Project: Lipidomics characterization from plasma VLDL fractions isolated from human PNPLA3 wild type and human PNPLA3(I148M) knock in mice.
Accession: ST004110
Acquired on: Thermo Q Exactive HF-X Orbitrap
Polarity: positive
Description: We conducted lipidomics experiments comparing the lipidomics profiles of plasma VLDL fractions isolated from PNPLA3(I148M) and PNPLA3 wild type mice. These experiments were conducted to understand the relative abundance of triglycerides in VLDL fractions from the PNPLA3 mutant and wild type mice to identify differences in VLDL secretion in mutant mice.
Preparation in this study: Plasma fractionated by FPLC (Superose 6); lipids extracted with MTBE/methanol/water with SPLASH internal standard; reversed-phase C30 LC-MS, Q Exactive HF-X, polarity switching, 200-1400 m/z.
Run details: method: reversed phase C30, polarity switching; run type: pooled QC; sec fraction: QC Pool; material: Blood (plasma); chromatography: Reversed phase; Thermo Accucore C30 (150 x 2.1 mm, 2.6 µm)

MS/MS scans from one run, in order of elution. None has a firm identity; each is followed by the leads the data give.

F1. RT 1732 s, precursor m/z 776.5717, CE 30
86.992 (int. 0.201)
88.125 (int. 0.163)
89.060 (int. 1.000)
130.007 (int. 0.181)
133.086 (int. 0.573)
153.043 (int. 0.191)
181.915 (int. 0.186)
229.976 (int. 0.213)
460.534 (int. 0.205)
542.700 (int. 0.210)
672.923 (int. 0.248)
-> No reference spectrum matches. No formula scored well. Small ions: 133.086 C6H13O3+, 89.060 C4H9O2+. Commonly read as 133.086 (polyethylene glycol unit), 89.060 (polyethylene glycol unit), though other structures fit.

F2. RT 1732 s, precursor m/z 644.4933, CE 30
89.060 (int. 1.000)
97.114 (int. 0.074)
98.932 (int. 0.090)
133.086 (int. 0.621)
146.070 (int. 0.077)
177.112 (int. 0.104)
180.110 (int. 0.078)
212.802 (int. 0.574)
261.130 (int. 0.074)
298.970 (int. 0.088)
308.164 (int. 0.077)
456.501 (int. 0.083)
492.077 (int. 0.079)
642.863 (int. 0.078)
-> C32H70NO11+; most likely C32H66O11 as [M+NH4]+. No structure assigned.
Peak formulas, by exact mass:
  m/z 177.112 C8H17O4+
  m/z 133.086 C6H13O3+
  m/z 89.060 C4H9O2+
Ranked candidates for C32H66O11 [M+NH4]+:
  CCCCCCCCCCCCOCCOCCOCCOCCOCCOCCOCCOCCOCCOCCO 0.46
  something else 0.54

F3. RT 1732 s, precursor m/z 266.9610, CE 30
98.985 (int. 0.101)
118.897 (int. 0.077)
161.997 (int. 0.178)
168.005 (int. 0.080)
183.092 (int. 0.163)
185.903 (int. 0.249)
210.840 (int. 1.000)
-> Reads as inorganic or metal-containing ion. The spectrum may be mixed.

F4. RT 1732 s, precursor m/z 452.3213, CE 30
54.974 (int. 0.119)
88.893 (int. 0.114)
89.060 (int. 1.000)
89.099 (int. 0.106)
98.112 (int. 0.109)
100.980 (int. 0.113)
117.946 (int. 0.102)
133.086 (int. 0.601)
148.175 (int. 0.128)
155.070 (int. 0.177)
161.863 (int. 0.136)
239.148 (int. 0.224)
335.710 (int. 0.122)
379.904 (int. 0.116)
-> Tentatively Bis[2-(2-butoxyethoxy)ethyl] hexandioate, CCCCOCCOCCOC(=O)CCCCC(=O)OCCOCCOCCCC or a related isomer (C22H42O8, [M+NH4]+). The call may need more than this one scan. The spectrum may be mixed.
Peak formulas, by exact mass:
  m/z 239.148 C10H23O6+
  m/z 155.070 C8H11O3+
  m/z 133.086 C6H13O3+
  m/z 89.060 C4H9O2+
Ranked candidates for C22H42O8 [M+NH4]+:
  Bis[2-(2-butoxyethoxy)ethyl] hexandioate, CCCCOCCOCCOC(=O)CCCCC(=O)OCCOCCOCCCC 0.39
  bis[2-[2-(2-methylpropoxy)ethoxy]ethyl] hexanedioate, CC(C)COCCOCCOC(=O)CCCCC(=O)OCCOCCOCC(C)C 0.03
  bis[2-(2-butoxyethoxy)ethyl] 2-propylpropanedioate, CCCCOCCOCCOC(=O)C(CCC)C(=O)OCCOCCOCCCC 0.03
  something else 0.55

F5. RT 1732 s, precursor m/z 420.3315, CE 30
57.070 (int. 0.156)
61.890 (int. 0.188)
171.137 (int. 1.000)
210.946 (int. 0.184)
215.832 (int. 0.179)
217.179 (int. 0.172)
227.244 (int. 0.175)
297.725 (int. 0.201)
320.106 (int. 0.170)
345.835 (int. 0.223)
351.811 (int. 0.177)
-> Tentatively Triethylene glycol bis(2-ethylhexanoate), CCCCC(CC)C(=O)OCCOCCOCCOC(=O)C(CC)CCCC or a related isomer (C22H42O6, [M+NH4]+). Some main peaks are unassigned, so the spectrum may be mixed.

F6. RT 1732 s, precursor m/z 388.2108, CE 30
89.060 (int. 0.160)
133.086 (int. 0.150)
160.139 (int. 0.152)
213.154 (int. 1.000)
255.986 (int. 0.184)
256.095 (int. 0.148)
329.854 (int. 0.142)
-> Ion formula probably C22H30NO5+. This scan alone may not settle the call. Some main peaks are unassigned, so the spectrum may be mixed.

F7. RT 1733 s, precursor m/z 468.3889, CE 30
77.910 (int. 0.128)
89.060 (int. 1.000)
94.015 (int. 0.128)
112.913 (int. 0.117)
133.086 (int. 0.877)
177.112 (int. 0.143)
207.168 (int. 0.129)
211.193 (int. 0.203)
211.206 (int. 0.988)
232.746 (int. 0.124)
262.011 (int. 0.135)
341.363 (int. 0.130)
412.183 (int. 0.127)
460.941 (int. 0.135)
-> Ion formula probably C24H54NO7+. This scan alone may not settle the call.
Peak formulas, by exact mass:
  m/z 211.206 C14H27O+

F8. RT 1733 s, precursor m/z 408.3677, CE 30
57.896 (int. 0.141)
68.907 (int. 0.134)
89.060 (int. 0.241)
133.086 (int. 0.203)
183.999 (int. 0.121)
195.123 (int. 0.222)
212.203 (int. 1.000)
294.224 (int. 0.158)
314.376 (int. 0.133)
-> Ion formula probably C22H50NO5+. The call may need more than this one scan.

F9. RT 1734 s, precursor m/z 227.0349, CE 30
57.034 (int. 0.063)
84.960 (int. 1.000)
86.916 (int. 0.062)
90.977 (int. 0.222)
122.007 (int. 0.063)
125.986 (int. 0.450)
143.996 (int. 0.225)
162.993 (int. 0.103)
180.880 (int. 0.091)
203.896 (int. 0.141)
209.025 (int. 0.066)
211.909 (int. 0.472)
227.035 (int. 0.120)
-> Reads as inorganic or metal-containing ion. The spectrum may be mixed.

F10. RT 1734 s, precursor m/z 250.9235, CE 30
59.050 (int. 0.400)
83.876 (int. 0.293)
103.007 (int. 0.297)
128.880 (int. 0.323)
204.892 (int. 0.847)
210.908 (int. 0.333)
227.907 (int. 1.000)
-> Reads as inorganic or metal-containing ion. The spectrum may be mixed.

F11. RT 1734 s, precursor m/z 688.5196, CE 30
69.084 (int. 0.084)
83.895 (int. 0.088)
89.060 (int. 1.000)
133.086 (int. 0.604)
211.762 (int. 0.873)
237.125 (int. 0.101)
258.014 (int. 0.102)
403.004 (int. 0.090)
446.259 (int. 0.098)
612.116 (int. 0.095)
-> Ion formula probably C34H74NO12+.
Peak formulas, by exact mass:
  m/z 446.259 C18H40NO11+
  m/z 133.086 C6H13O3+
  m/z 89.060 C4H9O2+
Ranked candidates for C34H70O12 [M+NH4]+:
  CCCCCCCCCCCCOCCOCCOCCOCCOCCOCCOCCOCCOCCOCCOCCO 0.22
  CCCCCCCOCCOCCOCCOCCOCCOCCOCCOCCOCCOCCOCCOCCCCC 0.04
  CCCCCCOCCOCCOCCOCCOCCOCCOCCOCCOCCOCCOCCOCCCCCC 0.04
  CCCCCCCCCOCCOCCOCCOCCOCCOCCOCCOCCOCCOCCOCCOCCC 0.04
  something else 0.66

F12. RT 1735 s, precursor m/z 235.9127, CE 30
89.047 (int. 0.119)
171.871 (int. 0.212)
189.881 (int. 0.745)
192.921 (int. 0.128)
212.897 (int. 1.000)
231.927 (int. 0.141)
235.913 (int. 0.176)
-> Reads as inorganic or metal-containing ion.

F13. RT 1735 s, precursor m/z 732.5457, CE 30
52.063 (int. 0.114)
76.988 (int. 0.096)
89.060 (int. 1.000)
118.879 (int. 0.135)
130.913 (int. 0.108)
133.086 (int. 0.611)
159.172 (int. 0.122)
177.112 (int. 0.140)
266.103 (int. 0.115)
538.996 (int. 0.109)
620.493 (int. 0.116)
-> C36H78NO13+; most likely C36H74O13 as [M+NH4]+. No structure assigned. Class: Organooxygen compounds.
Peak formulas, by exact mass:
  m/z 266.103 C13H16NO5+
  m/z 177.112 C8H17O4+
  m/z 133.086 C6H13O3+
  m/z 89.060 C4H9O2+
  m/z 76.988 CHO4+
Ranked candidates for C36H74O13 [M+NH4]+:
  CCCCCCCCCCCCOCCOCCOCCOCCOCCOCCOCCOCCOCCOCCOCCOCCO 0.46
  something else 0.54

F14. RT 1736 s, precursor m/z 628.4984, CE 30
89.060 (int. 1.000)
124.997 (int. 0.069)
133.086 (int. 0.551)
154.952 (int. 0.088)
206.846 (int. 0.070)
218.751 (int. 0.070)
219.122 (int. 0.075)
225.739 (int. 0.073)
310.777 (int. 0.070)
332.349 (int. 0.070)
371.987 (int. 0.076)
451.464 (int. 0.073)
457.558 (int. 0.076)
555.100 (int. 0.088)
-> Tentatively CCCCCCCCCCCCCCOCCOCCOCCOCCOCCOCCOCCOCCOCCO or a related isomer (C32H66O10, [M+NH4]+).
Peak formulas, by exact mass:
  m/z 133.086 C6H13O3+
  m/z 89.060 C4H9O2+
Ranked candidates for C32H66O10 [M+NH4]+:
  CCCCCCCCCCCCCCOCCOCCOCCOCCOCCOCCOCCOCCOCCO 0.38
  CCCCCCCCOCCOCCOCCOCCOCCOCCOCCOCCOCCOCCCCCC 0.05
  CCCCCCCOCCOCCOCCOCCOCCOCCOCCOCCOCCOCCCCCCC 0.05
  something else 0.52

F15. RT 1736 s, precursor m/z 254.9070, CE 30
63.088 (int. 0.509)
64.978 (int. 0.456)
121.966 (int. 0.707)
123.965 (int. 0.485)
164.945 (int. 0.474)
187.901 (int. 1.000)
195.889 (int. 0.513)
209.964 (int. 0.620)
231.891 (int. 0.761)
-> Reads as inorganic or metal-containing ion.

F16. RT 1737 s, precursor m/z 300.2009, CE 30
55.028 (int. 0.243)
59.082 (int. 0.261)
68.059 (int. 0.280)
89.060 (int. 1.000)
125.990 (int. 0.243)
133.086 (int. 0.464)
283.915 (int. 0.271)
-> [M+NH4]+ of C12H26O7; best candidate, uncertain: Hexaethylene glycol, OCCOCCOCCOCCOCCOCCO. This scan alone may not settle the call.
Peak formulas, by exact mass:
  m/z 133.086 C6H13O3+
  m/z 89.060 C4H9O2+
Ranked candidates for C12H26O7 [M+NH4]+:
  Hexaethylene glycol, OCCOCCOCCOCCOCCOCCO 0.52
  something else 0.48

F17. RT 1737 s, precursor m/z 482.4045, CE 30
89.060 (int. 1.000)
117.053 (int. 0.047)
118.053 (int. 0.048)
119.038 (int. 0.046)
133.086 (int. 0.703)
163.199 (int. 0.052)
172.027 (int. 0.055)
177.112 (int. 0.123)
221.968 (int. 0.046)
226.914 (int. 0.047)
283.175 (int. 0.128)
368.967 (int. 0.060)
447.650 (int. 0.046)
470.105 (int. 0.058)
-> C25H56NO7+; most likely C25H52O7 as [M+NH4]+. No structure assigned. Class: Organooxygen compounds.
Peak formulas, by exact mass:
  m/z 283.175 C12H27O7+
Ranked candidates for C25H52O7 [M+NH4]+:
  CCCCCCCCCCCCCOCCOCCOCCOCCOCCOCCO 0.28
  CCCCCCCCCCCC(C)OCCOCCOCCOCCOCCOCCO (in silico) 0.06
  something else 0.66

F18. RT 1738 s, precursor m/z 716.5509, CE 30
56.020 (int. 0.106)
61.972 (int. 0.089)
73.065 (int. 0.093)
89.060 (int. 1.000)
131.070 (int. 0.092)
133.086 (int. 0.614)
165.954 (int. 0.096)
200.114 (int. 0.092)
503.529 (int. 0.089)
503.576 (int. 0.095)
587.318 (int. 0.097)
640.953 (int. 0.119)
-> Tentatively CCCCCCCCCCCCCCOCCOCCOCCOCCOCCOCCOCCOCCOCCOCCOCCO or a related isomer (C36H74O12, [M+NH4]+).
Peak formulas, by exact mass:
  m/z 133.086 C6H13O3+
  m/z 131.070 C6H11O3+
  m/z 89.060 C4H9O2+
  m/z 73.065 C4H9O+
Ranked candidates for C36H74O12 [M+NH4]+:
  CCCCCCCCCCCCCCOCCOCCOCCOCCOCCOCCOCCOCCOCCOCCOCCO 0.11
  something else 0.89

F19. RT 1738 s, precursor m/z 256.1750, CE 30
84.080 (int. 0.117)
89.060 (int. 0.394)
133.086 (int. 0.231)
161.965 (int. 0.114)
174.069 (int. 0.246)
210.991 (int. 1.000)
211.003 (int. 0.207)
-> Composition C10H26NO6+; not identified further. Another ion of the same compound would help confirm this. Some main peaks are unassigned, so the spectrum may be mixed. The spectrum may be mixed.

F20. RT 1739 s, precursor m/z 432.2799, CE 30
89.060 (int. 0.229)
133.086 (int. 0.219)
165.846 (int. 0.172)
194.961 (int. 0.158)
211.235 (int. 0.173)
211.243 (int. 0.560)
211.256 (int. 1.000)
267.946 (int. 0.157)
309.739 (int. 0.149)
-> Ion formula probably C18H42NO10+. This scan alone may not settle the call. Some main peaks are unassigned, so the spectrum may be mixed.
